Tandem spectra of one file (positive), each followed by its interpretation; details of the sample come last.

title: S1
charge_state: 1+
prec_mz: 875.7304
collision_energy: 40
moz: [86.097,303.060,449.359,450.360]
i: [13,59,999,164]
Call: Likely formula C26H50O4 ([2M+Na]+, ion C52H100NaO8+). Another ion of the same compound would help confirm this. Estimated probability 0.89. tR 7.0 min.
Assigned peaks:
- m/z 449.359 C26H50NaO4+

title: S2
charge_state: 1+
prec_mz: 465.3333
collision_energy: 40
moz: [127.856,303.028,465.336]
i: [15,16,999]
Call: The ion is C26H50KO4+. Another ion of the same compound would help confirm this. tR 7.0 min.

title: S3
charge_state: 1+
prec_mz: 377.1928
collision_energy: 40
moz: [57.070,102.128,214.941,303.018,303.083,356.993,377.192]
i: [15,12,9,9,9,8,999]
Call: The ion is C16H34KO7+. Another ion of the same compound would help confirm this. tR 7.0 min.

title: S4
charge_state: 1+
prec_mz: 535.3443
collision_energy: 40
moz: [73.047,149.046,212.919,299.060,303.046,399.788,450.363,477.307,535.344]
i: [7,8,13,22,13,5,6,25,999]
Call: Likely siloxane background ion. Estimated probability 0.95. tR 7.0 min.

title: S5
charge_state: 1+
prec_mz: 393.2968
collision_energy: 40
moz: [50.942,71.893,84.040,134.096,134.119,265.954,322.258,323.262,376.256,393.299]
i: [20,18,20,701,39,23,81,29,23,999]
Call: The ion is C22H42NaO4+. This scan alone may not settle the call. tR 7.0 min.

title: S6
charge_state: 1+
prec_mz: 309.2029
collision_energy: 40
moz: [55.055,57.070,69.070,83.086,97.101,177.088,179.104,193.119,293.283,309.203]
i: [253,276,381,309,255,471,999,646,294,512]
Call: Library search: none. Formula: undetermined. Low-mass fragments fit 97.101 C7H13+, 83.086 C6H11+, 69.070 C5H9+, 57.070 C4H9+, 55.055 C4H7+. tR 7.0 min.

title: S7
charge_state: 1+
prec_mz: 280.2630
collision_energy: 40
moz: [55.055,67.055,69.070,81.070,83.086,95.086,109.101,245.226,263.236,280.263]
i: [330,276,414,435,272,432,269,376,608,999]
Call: Tentatively the lipid FA 18:2 amide (C18H33NO, [M+H]+). Estimated probability 0.66. tR 7.0 min.
Assigned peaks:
- m/z 280.263 C18H34NO+ precursor
- m/z 263.236 C18H31O+
- m/z 245.226 C18H29+
- m/z 109.101 C8H13+
- m/z 95.086 C7H11+
- m/z 83.086 C6H11+
- m/z 81.070 C6H9+
- m/z 69.070 C5H9+
- m/z 67.055 C5H7+
- m/z 55.055 C4H7+

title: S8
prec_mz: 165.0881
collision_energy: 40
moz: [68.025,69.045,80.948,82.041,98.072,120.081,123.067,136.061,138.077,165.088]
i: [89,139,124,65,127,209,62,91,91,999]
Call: Ion formula probably C6H9N6+. This spectrum alone may not be enough to confirm it. Estimated probability 0.83. tR 7.0 min.
Assigned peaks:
- m/z 165.088 C6H9N6+ precursor
- m/z 138.077 C5H8N5+
- m/z 136.061 C5H6N5+
- m/z 123.067 C5H7N4+
- m/z 98.072 C4H8N3+
- m/z 82.041 C3H4N3+
- m/z 69.045 C3H5N2+

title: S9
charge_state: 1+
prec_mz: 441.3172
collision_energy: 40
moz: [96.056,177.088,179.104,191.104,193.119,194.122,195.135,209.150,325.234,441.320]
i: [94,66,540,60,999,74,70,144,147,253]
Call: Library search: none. Candidate ion formulas, none certain: C21H41N6O4+ (score 0.17, explains 86%). Low-mass fragments fit 96.056 C4H6N3+. tR 7.0 min.

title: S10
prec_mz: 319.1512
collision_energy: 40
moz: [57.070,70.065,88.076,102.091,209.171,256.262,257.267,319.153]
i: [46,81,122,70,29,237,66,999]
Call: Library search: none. Formula: undetermined. Low-mass fragments fit 102.091 C5H12NO+, 88.076 C4H10NO+, 70.065 C4H8N+, 57.070 C4H9+. Often a marker: 70.065 (proline immonium); isomers are possible. tR 7.0 min.

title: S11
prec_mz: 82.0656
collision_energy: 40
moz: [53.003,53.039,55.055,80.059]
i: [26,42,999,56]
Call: Ion formula probably C5H8N+. Estimated probability 0.64. tR 7.0 min.
Assigned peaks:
- m/z 55.055 C4H7+
- m/z 53.039 C4H5+

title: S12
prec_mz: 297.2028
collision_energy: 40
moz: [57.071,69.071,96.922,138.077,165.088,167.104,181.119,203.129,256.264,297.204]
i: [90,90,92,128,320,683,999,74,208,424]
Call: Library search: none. Formula: undetermined. tR 7.0 min.

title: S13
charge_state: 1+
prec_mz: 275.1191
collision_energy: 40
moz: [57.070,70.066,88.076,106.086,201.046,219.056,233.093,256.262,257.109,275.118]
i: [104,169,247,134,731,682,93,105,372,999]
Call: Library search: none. Formula: undetermined. Mass differences fit H2O to 257.109, C4H8 to 219.056. Low-mass fragments fit 106.086 C4H12NO2+, 88.076 C4H10NO+, 70.066 C4H8N+, 57.070 C4H9+. Often a marker: 70.066 (proline immonium); isomers are possible. tR 7.0 min.

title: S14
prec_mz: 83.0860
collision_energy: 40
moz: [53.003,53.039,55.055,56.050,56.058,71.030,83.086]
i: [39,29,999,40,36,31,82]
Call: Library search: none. Formula: undetermined. Mass differences fit C2H4 to 55.055. Low-mass fragments fit 55.055 C4H7+. The spectrum may be mixed. tR 7.0 min.

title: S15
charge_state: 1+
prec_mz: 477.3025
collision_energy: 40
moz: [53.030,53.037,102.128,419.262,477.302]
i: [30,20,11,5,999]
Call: The ion is C22H46NaO9+. Another ion of the same compound would help confirm this. tR 7.0 min.

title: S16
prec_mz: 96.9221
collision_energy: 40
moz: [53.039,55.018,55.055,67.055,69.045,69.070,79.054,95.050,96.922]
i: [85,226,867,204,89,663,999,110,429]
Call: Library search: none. Formula: undetermined. tR 7.0 min.

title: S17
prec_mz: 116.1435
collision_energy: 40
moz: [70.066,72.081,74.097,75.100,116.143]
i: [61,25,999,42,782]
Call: Likely formula C7H17N ([M+H]+, ion C7H18N+). Estimated probability 0.89. tR 7.0 min.
Assigned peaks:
- m/z 116.143 C7H18N+ precursor
- m/z 74.097 C4H12N+
Chance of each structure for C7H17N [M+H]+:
- Butylisopropylamine, CCCCNC(C)C (0.17)
- methanidyl(dipropyl)azanium, [CH2-][NH+](CCC)CCC (0.03)
- something else (0.80)

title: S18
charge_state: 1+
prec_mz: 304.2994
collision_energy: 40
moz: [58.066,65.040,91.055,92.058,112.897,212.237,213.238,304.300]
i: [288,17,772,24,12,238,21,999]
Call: [M]+ of C21H38N; a weak lead is Benzododecinium, CCCCCCCCCCCC[N+](C)(C)Cc1ccccc1 or something close to it. Estimated probability 0.50. The spectrum may be mixed. tR 7.0 min.
Assigned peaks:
- m/z 304.300 C21H38N+ precursor
- m/z 212.237 C14H30N+
- m/z 91.055 C7H7+
- m/z 58.066 C3H8N+
Chance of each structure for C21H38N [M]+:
- Benzododecinium, CCCCCCCCCCCC[N+](C)(C)Cc1ccccc1 (0.50)
- something else (0.50)

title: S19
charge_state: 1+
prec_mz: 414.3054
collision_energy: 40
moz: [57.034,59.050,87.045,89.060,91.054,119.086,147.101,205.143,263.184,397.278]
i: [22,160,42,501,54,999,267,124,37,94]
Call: Likely formula C19H40O8 ([M+NH4]+, ion C19H44NO8+). Estimated probability 0.77. tR 7.0 min.
Assigned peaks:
- m/z 205.143 C10H21O4+
- m/z 147.101 C7H15O3+
- m/z 119.086 C9H11+
- m/z 91.054 C7H7+
- m/z 89.060 C4H9O2+
- m/z 87.045 C4H7O2+
- m/z 59.050 C3H7O+

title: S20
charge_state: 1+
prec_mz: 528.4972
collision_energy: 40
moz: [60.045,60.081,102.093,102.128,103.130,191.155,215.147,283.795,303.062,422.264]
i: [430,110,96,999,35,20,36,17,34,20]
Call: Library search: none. Candidate ion formulas, none certain: C32H66NO4+ (score 0.90, explains 53%). Low-mass fragments fit 102.128 C6H16N+, 60.045 C2H6NO+. tR 7.0 min.

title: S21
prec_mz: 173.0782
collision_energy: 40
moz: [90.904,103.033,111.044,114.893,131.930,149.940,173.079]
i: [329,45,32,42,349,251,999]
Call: Likely inorganic or metal-containing ion. Estimated probability 0.80. tR 7.0 min.

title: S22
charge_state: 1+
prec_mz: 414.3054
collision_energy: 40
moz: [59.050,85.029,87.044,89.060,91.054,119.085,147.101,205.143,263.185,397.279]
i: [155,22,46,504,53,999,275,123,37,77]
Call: Likely formula C19H40O8 ([M+NH4]+, ion C19H44NO8+). Estimated probability 0.77. tR 7.0 min.
Assigned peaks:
- m/z 397.279 C19H41O8+
- m/z 205.143 C10H21O4+
- m/z 147.101 C7H15O3+
- m/z 119.085 C9H11+
- m/z 91.054 C7H7+
- m/z 89.060 C4H9O2+
- m/z 87.044 C4H7O2+
- m/z 59.050 C3H7O+

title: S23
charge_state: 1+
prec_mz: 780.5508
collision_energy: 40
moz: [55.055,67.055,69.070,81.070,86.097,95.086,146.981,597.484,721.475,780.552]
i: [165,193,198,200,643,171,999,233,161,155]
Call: Likely formula C42H80NO8P ([M+Na]+, ion C42H80NNaO8P+). Estimated probability 0.89. tR 7.0 min.
Assigned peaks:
- m/z 780.552 C42H80NNaO8P+ precursor
- m/z 146.981 C2H5NaO4P+
- m/z 95.086 C7H11+
- m/z 86.097 C5H12N+
- m/z 81.070 C6H9+
- m/z 69.070 C5H9+
- m/z 67.055 C5H7+
- m/z 55.055 C4H7+

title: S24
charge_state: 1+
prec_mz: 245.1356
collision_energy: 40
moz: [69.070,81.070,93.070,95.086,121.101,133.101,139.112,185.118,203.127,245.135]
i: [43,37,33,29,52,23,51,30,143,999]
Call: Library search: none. Formula: undetermined. Low-mass fragments fit 133.101 C10H13+, 121.101 C9H13+, 95.086 C7H11+, 93.070 C7H9+, 81.070 C6H9+, 69.070 C5H9+. tR 7.0 min.

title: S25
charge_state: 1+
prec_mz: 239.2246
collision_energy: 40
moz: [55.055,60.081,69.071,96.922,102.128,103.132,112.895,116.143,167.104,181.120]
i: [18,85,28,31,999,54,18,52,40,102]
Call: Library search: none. Formula: undetermined. Low-mass fragments fit 116.143 C7H18N+, 102.128 C6H16N+, 60.081 C3H10N+. tR 7.0 min.

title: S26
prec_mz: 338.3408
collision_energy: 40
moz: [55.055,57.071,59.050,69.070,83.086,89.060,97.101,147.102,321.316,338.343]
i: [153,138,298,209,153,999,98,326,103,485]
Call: The ion is C22H44NO+. tR 7.0 min.

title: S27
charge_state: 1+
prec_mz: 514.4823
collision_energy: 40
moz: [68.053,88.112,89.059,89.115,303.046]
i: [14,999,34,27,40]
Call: Ion formula probably C31H64NO4+. This scan alone may not settle the call. Estimated probability 0.80. tR 7.0 min.

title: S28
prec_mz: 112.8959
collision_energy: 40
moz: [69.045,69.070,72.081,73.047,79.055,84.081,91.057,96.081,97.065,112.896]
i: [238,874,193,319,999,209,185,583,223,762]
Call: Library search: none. Formula: undetermined. tR 7.0 min.

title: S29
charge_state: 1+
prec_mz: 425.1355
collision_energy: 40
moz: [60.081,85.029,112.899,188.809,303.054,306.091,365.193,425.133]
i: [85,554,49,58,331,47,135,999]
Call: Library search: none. Formula: undetermined. Low-mass fragments fit 85.029 C4H5O2+, 60.081 C3H10N+. Often a marker: 85.029 (the acylcarnitine marker); isomers are possible. tR 7.0 min.

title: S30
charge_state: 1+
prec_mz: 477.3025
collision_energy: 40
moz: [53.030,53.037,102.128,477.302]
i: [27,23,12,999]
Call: The ion is C22H46NaO9+. Another ion of the same compound would help confirm this. tR 7.0 min.

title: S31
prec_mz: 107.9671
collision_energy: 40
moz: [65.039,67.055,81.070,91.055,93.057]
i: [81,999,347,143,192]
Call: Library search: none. Formula: undetermined. tR 7.0 min.

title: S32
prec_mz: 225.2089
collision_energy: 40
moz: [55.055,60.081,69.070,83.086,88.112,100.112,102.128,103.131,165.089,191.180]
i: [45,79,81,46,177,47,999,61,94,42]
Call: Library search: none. Formula: undetermined. Low-mass fragments fit 102.128 C6H16N+, 88.112 C5H14N+, 60.081 C3H10N+. tR 7.0 min.

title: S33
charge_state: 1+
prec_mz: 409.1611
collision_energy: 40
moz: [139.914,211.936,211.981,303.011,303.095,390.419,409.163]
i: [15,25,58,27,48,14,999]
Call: Ion formula probably C22H26NaO6+. Another ion of the same compound would help confirm this. tR 7.0 min.

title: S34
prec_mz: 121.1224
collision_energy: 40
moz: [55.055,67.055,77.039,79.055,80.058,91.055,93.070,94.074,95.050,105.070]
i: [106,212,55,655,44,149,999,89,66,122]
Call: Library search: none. Formula: undetermined. The spectrum may be mixed. tR 7.0 min.

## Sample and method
Organism: Homo sapiens
Acquired on: Thermo Q Exactive HF-X Orbitrap
Method: positive ion mode
Material: gastric cancer cells
Strain: SNU-668 Erastin-resistant
Genotype: non-targeting control shRNA
Sample: treatment: Control; chromatography: Reversed phase; ACQUITY UPLC HSS T3 (100 x 2.1 mm, 1.8 µm)
Title: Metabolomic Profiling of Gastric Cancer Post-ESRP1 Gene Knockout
